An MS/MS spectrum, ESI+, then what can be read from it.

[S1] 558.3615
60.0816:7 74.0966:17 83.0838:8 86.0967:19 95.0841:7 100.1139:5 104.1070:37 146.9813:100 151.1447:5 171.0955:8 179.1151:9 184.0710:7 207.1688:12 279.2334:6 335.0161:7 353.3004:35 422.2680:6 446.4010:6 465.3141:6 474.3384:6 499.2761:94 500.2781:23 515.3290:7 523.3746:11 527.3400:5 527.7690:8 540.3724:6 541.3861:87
Fragments with one fitting formula: 104.1070 C5H14NO+, 86.0967 C5H12N+, 74.0966 C4H12N+. Commonly read as 104.1070 (choline), though other structures fit.

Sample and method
Organism or sample type: Homo sapiens
Acquired on: 6545 Q-TOF LC/MS
Study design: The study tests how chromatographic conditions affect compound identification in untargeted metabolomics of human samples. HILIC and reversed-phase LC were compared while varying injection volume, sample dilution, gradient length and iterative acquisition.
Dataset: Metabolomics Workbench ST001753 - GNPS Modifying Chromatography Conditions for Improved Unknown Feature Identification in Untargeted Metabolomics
